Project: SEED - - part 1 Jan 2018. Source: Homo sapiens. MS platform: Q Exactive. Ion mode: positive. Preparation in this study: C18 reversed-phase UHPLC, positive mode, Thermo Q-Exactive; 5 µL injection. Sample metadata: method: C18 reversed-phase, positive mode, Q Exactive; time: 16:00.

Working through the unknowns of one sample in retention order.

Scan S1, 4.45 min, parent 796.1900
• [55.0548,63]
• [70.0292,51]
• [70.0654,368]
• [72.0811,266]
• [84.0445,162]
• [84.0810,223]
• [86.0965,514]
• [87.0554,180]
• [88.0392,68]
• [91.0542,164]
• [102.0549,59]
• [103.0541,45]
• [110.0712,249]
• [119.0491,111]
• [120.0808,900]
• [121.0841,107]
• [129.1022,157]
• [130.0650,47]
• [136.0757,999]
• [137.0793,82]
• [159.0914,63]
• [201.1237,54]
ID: By mass alone: 159.0914 C10H11N2+, 120.0808 C8H10N+, 102.0549 C4H8NO2+, 91.0542 C7H7+, 88.0392 C3H6NO2+, 87.0554 C3H7N2O+, 86.0965 C5H12N+, 84.0810 C5H10N+, 84.0445 C4H6NO+, 72.0811 C4H10N+, 70.0654 C4H8N+, 70.0292 C3H4NO+, 55.0548 C4H7+. Often a marker: 120.0808 (phenylalanine immonium), 91.0542 (benzyl or tropylium), 86.0965 (leucine or isoleucine immonium); isomers are possible.

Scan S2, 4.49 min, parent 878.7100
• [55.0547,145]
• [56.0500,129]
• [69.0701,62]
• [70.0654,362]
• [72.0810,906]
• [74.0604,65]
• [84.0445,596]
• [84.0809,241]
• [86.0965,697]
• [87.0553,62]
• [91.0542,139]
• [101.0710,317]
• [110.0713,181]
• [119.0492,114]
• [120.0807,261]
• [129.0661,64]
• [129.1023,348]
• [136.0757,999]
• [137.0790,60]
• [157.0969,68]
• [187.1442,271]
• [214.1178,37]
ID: By mass alone: 120.0807 C8H10N+, 101.0710 C4H9N2O+, 91.0542 C7H7+, 87.0553 C3H7N2O+, 86.0965 C5H12N+, 84.0809 C5H10N+, 84.0445 C4H6NO+, 74.0604 C3H8NO+, 72.0810 C4H10N+, 70.0654 C4H8N+, 69.0701 C5H9+, 56.0500 C3H6N+, 55.0547 C4H7+. Often a marker: 120.0807 (phenylalanine immonium), 86.0965 (leucine or isoleucine immonium), 84.0809 (lysine or pipecolate immonium); isomers are possible.

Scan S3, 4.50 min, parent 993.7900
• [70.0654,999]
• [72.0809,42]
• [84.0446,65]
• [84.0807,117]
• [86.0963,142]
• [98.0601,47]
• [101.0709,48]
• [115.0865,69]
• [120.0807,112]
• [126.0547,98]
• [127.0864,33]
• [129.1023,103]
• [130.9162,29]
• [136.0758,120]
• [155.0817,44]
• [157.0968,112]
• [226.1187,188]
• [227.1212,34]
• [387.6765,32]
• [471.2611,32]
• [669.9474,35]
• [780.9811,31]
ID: By mass alone: 136.0758 C8H10NO+, 120.0807 C8H10N+, 115.0865 C5H11N2O+, 86.0963 C5H12N+, 84.0807 C5H10N+, 84.0446 C4H6NO+, 70.0654 C4H8N+. Often a marker: 70.0654 (proline immonium); isomers are possible.

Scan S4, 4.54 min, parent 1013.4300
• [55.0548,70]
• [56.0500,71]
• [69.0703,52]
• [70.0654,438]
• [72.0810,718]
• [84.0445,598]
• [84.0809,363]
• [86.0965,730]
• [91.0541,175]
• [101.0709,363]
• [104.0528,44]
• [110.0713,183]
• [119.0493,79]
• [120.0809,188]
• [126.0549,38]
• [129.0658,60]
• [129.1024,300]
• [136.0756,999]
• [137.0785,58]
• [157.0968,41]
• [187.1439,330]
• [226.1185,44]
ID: By mass alone: 129.1024 C6H13N2O+, 129.0658 C5H9N2O2+, 120.0809 C8H10N+, 101.0709 C4H9N2O+, 91.0541 C7H7+, 86.0965 C5H12N+, 84.0809 C5H10N+, 84.0445 C4H6NO+, 72.0810 C4H10N+, 70.0654 C4H8N+, 69.0703 C5H9+, 56.0500 C3H6N+, 55.0548 C4H7+. Often a marker: 120.0809 (phenylalanine immonium), 91.0541 (benzyl or tropylium), 86.0965 (leucine or isoleucine immonium); isomers are possible.

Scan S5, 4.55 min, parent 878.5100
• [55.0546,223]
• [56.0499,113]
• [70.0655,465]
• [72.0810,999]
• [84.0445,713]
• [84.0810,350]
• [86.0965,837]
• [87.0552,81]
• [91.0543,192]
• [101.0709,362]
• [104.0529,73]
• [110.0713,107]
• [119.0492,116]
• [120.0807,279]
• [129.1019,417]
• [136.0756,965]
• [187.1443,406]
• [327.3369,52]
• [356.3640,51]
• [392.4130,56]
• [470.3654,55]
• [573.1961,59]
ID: By mass alone: 120.0807 C8H10N+, 101.0709 C4H9N2O+, 91.0543 C7H7+, 87.0552 C3H7N2O+, 86.0965 C5H12N+, 84.0810 C5H10N+, 84.0445 C4H6NO+, 72.0810 C4H10N+, 70.0655 C4H8N+, 56.0499 C3H6N+, 55.0546 C4H7+. Often a marker: 120.0807 (phenylalanine immonium), 91.0543 (benzyl or tropylium), 86.0965 (leucine or isoleucine immonium); isomers are possible.

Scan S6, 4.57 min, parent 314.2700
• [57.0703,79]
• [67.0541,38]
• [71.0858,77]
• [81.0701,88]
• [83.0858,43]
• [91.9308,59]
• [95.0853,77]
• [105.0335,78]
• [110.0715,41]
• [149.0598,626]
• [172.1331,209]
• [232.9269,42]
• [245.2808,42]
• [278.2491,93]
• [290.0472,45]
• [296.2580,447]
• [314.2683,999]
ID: Best ion formula, uncertain: C18H36NO3+. (p = 0.74).
Assigned peaks: 57.0703 C4H9+; 67.0541 C5H7+; 71.0858 C5H11+; 81.0701 C6H9+; 83.0858 C6H11+; 95.0853 C7H11+; 105.0335 C7H5O+; 172.1331 C9H18NO2+; 278.2491 C18H32NO+; 296.2580 C18H34NO2+; 314.2683 C18H36NO3+ (precursor)

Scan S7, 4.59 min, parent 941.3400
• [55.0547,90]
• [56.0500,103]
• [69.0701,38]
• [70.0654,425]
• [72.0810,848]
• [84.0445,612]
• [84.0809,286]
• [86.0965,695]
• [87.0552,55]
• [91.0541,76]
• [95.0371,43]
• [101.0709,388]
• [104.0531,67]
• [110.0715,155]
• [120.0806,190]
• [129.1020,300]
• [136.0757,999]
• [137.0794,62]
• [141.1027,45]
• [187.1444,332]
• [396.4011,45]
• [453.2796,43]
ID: By mass alone: 120.0806 C8H10N+, 101.0709 C4H9N2O+, 91.0541 C7H7+, 87.0552 C3H7N2O+, 86.0965 C5H12N+, 84.0809 C5H10N+, 84.0445 C4H6NO+, 72.0810 C4H10N+, 70.0654 C4H8N+, 56.0500 C3H6N+, 55.0547 C4H7+. Often a marker: 120.0806 (phenylalanine immonium), 86.0965 (leucine or isoleucine immonium), 84.0809 (lysine or pipecolate immonium); isomers are possible.

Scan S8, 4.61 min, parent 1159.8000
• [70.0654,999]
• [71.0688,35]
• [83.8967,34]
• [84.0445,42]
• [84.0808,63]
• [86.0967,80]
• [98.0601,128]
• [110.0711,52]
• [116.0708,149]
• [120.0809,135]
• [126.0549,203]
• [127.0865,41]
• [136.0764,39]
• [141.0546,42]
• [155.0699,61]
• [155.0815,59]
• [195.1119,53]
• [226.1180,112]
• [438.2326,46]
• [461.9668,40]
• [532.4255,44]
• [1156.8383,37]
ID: By mass alone: 120.0809 C8H10N+, 116.0708 C5H10NO2+, 110.0711 C5H8N3+, 86.0967 C5H12N+, 84.0808 C5H10N+, 70.0654 C4H8N+. Often a marker: 70.0654 (proline immonium); isomers are possible.

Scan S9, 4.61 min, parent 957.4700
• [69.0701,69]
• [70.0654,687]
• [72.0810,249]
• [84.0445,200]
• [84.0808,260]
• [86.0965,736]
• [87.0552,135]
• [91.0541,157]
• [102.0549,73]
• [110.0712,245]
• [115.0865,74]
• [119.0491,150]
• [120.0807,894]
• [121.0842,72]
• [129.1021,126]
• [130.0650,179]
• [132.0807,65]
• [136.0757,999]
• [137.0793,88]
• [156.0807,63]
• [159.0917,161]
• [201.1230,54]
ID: By mass alone: 159.0917 C10H11N2+, 156.0807 C11H10N+, 132.0807 C9H10N+, 130.0650 C9H8N+, 120.0807 C8H10N+, 115.0865 C5H11N2O+, 102.0549 C4H8NO2+, 91.0541 C7H7+, 87.0552 C3H7N2O+, 86.0965 C5H12N+, 84.0808 C5H10N+, 84.0445 C4H6NO+, 72.0810 C4H10N+, 70.0654 C4H8N+, 69.0701 C5H9+. Often a marker: 159.0917 (tryptophan immonium), 130.0650 (indole methylene), 120.0807 (phenylalanine immonium); isomers are possible.

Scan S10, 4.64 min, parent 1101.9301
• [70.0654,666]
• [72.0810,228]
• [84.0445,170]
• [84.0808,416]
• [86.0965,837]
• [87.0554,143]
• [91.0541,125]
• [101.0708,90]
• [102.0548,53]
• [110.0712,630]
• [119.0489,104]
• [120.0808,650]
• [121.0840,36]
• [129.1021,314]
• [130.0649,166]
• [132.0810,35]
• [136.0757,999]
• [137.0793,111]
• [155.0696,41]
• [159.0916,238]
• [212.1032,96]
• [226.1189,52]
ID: By mass alone: 159.0916 C10H11N2+, 130.0649 C9H8N+, 120.0808 C8H10N+, 102.0548 C4H8NO2+, 101.0708 C4H9N2O+, 91.0541 C7H7+, 87.0554 C3H7N2O+, 86.0965 C5H12N+, 84.0808 C5H10N+, 84.0445 C4H6NO+, 72.0810 C4H10N+, 70.0654 C4H8N+. Often a marker: 159.0916 (tryptophan immonium), 130.0649 (indole methylene), 120.0808 (phenylalanine immonium); isomers are possible.

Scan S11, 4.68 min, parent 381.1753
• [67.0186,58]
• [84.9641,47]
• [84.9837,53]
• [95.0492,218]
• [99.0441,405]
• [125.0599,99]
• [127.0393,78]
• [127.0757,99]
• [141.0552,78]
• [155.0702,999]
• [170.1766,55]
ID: C16H29O10+; most likely C16H28O10 as [M+H]+. No structure assigned. (p = 0.87).
Assigned peaks: 67.0186 C4H3O+; 95.0492 C6H7O+; 99.0441 C5H7O2+; 125.0599 C7H9O2+; 127.0393 C6H7O3+; 127.0757 C7H11O2+; 141.0552 C7H9O3+; 155.0702 C8H11O3+

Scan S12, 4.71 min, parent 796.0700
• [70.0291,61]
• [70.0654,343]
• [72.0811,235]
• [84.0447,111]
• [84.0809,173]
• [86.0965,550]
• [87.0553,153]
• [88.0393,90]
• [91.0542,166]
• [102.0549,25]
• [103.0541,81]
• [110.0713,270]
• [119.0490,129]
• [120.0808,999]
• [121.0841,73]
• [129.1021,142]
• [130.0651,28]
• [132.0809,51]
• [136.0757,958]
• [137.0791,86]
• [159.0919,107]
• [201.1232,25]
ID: By mass alone: 159.0919 C10H11N2+, 132.0809 C9H10N+, 120.0808 C8H10N+, 103.0541 C8H7+, 91.0542 C7H7+, 88.0393 C3H6NO2+, 87.0553 C3H7N2O+, 86.0965 C5H12N+, 84.0809 C5H10N+, 84.0447 C4H6NO+, 72.0811 C4H10N+, 70.0654 C4H8N+, 70.0291 C3H4NO+. Often a marker: 120.0808 (phenylalanine immonium), 91.0542 (benzyl or tropylium), 86.0965 (leucine or isoleucine immonium); isomers are possible.

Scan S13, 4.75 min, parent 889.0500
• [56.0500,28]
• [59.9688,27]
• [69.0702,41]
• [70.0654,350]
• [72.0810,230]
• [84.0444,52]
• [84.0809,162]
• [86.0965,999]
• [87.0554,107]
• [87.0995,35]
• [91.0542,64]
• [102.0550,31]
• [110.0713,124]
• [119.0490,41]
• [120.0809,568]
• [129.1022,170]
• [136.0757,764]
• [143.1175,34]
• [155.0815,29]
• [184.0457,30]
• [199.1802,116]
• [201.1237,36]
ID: By mass alone: 120.0809 C8H10N+, 91.0542 C7H7+, 87.0554 C3H7N2O+, 86.0965 C5H12N+, 84.0809 C5H10N+, 84.0444 C4H6NO+, 72.0810 C4H10N+, 70.0654 C4H8N+. Often a marker: 120.0809 (phenylalanine immonium), 86.0965 (leucine or isoleucine immonium), 84.0809 (lysine or pipecolate immonium); isomers are possible.

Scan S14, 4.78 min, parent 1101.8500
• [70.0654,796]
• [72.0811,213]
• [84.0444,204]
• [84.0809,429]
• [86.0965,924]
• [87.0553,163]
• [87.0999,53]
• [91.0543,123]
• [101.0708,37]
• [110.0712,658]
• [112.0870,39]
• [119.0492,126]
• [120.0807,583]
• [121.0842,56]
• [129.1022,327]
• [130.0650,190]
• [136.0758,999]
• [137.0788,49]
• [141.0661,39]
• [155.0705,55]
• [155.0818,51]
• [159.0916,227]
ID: By mass alone: 159.0916 C10H11N2+, 155.0705 C8H11O3+, 136.0758 C8H10NO+, 130.0650 C9H8N+, 120.0807 C8H10N+, 91.0543 C7H7+, 87.0553 C3H7N2O+, 86.0965 C5H12N+, 84.0809 C5H10N+, 84.0444 C4H6NO+, 72.0811 C4H10N+, 70.0654 C4H8N+. Often a marker: 159.0916 (tryptophan immonium), 136.0758 (tyrosine immonium), 130.0650 (indole methylene); isomers are possible.

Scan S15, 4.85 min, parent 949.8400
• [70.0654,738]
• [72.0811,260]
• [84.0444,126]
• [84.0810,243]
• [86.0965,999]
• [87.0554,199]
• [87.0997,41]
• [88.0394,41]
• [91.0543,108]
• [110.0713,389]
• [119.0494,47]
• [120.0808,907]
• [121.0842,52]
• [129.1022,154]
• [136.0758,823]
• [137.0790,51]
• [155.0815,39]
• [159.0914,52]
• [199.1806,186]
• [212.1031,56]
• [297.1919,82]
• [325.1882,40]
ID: By mass alone: 159.0914 C10H11N2+, 136.0758 C8H10NO+, 120.0808 C8H10N+, 91.0543 C7H7+, 87.0554 C3H7N2O+, 86.0965 C5H12N+, 84.0810 C5H10N+, 84.0444 C4H6NO+, 72.0811 C4H10N+, 70.0654 C4H8N+. Often a marker: 136.0758 (tyrosine immonium), 120.0808 (phenylalanine immonium), 86.0965 (leucine or isoleucine immonium); isomers are possible.

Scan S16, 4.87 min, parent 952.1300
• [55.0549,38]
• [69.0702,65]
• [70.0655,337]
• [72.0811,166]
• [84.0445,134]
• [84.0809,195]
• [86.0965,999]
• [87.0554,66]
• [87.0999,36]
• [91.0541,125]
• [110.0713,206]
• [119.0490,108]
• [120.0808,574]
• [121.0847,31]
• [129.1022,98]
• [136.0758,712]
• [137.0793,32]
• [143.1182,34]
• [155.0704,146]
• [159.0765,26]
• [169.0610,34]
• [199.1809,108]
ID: By mass alone: 155.0704 C8H11O3+, 136.0758 C8H10NO+, 120.0808 C8H10N+, 91.0541 C7H7+, 87.0554 C3H7N2O+, 86.0965 C5H12N+, 84.0809 C5H10N+, 84.0445 C4H6NO+, 72.0811 C4H10N+, 70.0655 C4H8N+, 69.0702 C5H9+. Often a marker: 136.0758 (tyrosine immonium), 120.0808 (phenylalanine immonium), 86.0965 (leucine or isoleucine immonium); isomers are possible.

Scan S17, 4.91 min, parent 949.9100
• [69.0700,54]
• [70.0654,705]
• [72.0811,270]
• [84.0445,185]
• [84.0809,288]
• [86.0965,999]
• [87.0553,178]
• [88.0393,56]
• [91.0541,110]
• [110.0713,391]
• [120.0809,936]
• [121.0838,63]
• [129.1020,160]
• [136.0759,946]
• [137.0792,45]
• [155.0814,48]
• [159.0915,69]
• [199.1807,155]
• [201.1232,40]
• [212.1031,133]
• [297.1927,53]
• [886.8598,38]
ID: By mass alone: 159.0915 C10H11N2+, 136.0759 C8H10NO+, 120.0809 C8H10N+, 91.0541 C7H7+, 88.0393 C3H6NO2+, 87.0553 C3H7N2O+, 86.0965 C5H12N+, 84.0809 C5H10N+, 84.0445 C4H6NO+, 72.0811 C4H10N+, 70.0654 C4H8N+, 69.0700 C5H9+. Often a marker: 136.0759 (tyrosine immonium), 120.0809 (phenylalanine immonium), 86.0965 (leucine or isoleucine immonium); isomers are possible.

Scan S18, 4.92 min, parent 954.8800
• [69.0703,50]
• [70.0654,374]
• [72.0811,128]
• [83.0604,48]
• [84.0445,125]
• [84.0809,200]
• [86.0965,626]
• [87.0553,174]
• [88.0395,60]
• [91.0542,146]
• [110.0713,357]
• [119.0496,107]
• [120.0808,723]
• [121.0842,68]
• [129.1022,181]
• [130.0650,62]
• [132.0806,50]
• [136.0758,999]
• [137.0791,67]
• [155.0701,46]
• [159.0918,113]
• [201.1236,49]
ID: By mass alone: 159.0918 C10H11N2+, 136.0758 C8H10NO+, 130.0650 C9H8N+, 120.0808 C8H10N+, 91.0542 C7H7+, 88.0395 C3H6NO2+, 87.0553 C3H7N2O+, 86.0965 C5H12N+, 84.0809 C5H10N+, 84.0445 C4H6NO+, 72.0811 C4H10N+, 70.0654 C4H8N+. Often a marker: 136.0758 (tyrosine immonium), 120.0808 (phenylalanine immonium), 86.0965 (leucine or isoleucine immonium); isomers are possible.

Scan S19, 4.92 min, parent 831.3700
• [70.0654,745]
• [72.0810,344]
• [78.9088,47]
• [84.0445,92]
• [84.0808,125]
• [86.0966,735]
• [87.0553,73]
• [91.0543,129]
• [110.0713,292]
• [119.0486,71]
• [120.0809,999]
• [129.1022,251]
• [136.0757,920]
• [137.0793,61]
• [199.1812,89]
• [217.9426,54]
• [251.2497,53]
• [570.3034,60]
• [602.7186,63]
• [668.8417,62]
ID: By mass alone: 120.0809 C8H10N+, 91.0543 C7H7+, 87.0553 C3H7N2O+, 86.0966 C5H12N+, 84.0808 C5H10N+, 84.0445 C4H6NO+, 72.0810 C4H10N+, 70.0654 C4H8N+. Often a marker: 120.0809 (phenylalanine immonium), 86.0966 (leucine or isoleucine immonium), 70.0654 (proline immonium); isomers are possible.

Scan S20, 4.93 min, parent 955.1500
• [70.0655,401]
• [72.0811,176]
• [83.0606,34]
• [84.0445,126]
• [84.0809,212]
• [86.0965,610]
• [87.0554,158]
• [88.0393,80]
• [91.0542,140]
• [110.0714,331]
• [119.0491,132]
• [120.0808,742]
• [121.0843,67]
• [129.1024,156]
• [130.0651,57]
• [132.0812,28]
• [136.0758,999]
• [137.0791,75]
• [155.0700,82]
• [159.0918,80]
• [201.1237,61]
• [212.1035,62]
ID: By mass alone: 159.0918 C10H11N2+, 136.0758 C8H10NO+, 130.0651 C9H8N+, 129.1024 C6H13N2O+, 120.0808 C8H10N+, 91.0542 C7H7+, 88.0393 C3H6NO2+, 87.0554 C3H7N2O+, 86.0965 C5H12N+, 84.0809 C5H10N+, 84.0445 C4H6NO+, 72.0811 C4H10N+, 70.0655 C4H8N+. Often a marker: 136.0758 (tyrosine immonium), 120.0808 (phenylalanine immonium), 86.0965 (leucine or isoleucine immonium); isomers are possible.

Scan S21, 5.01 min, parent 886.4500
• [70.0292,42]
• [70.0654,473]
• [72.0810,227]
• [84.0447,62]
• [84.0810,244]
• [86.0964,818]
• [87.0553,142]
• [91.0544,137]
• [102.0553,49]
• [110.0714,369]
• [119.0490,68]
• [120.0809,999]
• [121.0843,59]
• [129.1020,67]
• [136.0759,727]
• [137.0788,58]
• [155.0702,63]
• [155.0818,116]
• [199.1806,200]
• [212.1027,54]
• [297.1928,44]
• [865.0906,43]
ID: By mass alone: 136.0759 C8H10NO+, 120.0809 C8H10N+, 91.0544 C7H7+, 87.0553 C3H7N2O+, 86.0964 C5H12N+, 84.0810 C5H10N+, 84.0447 C4H6NO+, 72.0810 C4H10N+, 70.0654 C4H8N+. Often a marker: 136.0759 (tyrosine immonium), 120.0809 (phenylalanine immonium), 86.0964 (leucine or isoleucine immonium); isomers are possible.

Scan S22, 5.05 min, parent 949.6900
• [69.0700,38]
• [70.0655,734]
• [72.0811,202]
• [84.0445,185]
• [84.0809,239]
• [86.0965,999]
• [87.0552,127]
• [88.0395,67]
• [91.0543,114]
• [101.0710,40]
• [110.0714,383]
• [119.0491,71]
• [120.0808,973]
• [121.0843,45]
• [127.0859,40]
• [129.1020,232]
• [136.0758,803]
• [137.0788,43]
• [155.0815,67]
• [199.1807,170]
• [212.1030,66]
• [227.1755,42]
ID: By mass alone: 136.0758 C8H10NO+, 120.0808 C8H10N+, 91.0543 C7H7+, 88.0395 C3H6NO2+, 87.0552 C3H7N2O+, 86.0965 C5H12N+, 84.0809 C5H10N+, 84.0445 C4H6NO+, 72.0811 C4H10N+, 70.0655 C4H8N+. Often a marker: 136.0758 (tyrosine immonium), 120.0808 (phenylalanine immonium), 86.0965 (leucine or isoleucine immonium); isomers are possible.
